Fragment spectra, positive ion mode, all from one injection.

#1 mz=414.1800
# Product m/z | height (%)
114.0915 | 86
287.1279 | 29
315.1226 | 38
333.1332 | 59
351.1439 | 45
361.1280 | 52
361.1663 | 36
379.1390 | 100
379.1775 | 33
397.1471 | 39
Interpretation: Reads as metal adduct ion. Observed at 287 s.

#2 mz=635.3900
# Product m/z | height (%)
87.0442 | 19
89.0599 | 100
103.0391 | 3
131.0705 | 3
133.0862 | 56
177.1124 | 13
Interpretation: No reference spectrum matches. Formula candidates: C34H55N2O9+ (92% of fragment height). Small ions: 133.0862 C6H13O3+, 89.0599 C4H9O2+, 87.0442 C4H7O2+. Possible markers: 133.0862 (polyethylene glycol unit), 89.0599 (polyethylene glycol unit). Observed at 285 s.

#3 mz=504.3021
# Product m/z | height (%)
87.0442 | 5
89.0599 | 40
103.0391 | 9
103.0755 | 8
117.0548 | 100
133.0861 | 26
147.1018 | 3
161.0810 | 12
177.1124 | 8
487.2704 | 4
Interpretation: [M+NH4]+ of C21H42O12, probably COC(=O)COCCOCCOCCOCCOCCOCCOCCOCCOCCO. Likely class: Carboxylic acids and derivatives. Observed at 286 s.
Assigned peaks: 87.0442 = C4H7O2+; 89.0599 = C4H9O2+ from *CCOCCO; 103.0391 = C4H7O3+; 103.0755 = C5H11O2+; 117.0548 = C5H9O3+; 133.0861 = C6H13O3+ from *CCOCCOCCO; 161.0810 = C7H13O4+; 177.1124 = C8H17O4+ from *CCOCCOCCOCCO
Structure candidates for C21H42O12 [M+NH4]+, most likely first: COC(=O)COCCOCCOCCOCCOCCOCCOCCOCCOCCO, p=0.78; not listed, p=0.22

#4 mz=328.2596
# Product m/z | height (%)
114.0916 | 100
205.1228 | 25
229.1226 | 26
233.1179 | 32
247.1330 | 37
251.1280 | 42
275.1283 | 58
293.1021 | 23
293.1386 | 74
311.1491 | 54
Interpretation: The ion is C17H34N3O3+. This scan alone may not settle the call. Much of the strong signal is not assigned to this ion. Observed at 290 s.

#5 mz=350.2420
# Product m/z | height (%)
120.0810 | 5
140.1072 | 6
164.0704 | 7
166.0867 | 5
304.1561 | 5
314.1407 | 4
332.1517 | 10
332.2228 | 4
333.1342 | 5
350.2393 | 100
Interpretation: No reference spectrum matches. No formula scored well. Small ions: 140.1072 C8H14NO+, 120.0810 C8H10N+. Possible markers: 120.0810 (phenylalanine immonium). Observed at 289 s.

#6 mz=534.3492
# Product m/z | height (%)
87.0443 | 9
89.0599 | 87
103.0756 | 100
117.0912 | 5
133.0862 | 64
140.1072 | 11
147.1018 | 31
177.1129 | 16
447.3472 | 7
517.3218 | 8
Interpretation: [M+NH4]+ of C23H48O12, probably COCCOCCOCCOCCOCCOCCOCCOCCOCCOCCOCCO. Likely class: Organooxygen compounds. Observed at 290 s.
Assigned peaks: 87.0443 = C4H7O2+; 89.0599 = C4H9O2+; 103.0756 = C5H11O2+ from *CCOCCOC; 117.0912 = C6H13O2+; 133.0862 = C6H13O3+; 147.1018 = C7H15O3+ from *CCOCCOCCOC; 177.1129 = C8H17O4+; 517.3218 = C23H49O12+ loss of NH3
Structure candidates for C23H48O12 [M+NH4]+, most likely first: COCCOCCOCCOCCOCCOCCOCCOCCOCCOCCOCCO, p=0.76; not listed, p=0.24

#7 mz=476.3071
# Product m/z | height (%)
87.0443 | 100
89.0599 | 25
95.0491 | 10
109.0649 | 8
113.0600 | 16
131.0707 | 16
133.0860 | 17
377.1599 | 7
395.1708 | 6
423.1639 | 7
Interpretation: Likely decaethylene glycol, OCCOCCOCCOCCOCCOCCOCCOCCOCCOCCO or a close isomer (C20H42O11, [M+NH4]+). Likely class: Organooxygen compounds. Observed at 285 s.
Assigned peaks: 87.0443 = C4H7O2+; 89.0599 = C4H9O2+; 95.0491 = C6H7O+; 109.0649 = C7H9O+; 113.0600 = C6H9O2+; 131.0707 = C6H11O3+; 133.0860 = C6H13O3+
Structure candidates for C20H42O11 [M+NH4]+, most likely first: decaethylene glycol, OCCOCCOCCOCCOCCOCCOCCOCCOCCOCCO, p=0.37; not listed, p=0.63

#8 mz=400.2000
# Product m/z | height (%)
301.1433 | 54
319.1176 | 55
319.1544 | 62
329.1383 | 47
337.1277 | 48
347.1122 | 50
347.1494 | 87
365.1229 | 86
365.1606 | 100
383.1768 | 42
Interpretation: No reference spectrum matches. No formula scored well. Observed at 288 s.

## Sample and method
Source given for the study: environmental samples
Instrument: Q Exactive
Sample metadata: extract: solid-phase extraction (PPL); setting: coral reef, Moorea; material: reef seawater dissolved organic matter (PPL extract)
Dataset: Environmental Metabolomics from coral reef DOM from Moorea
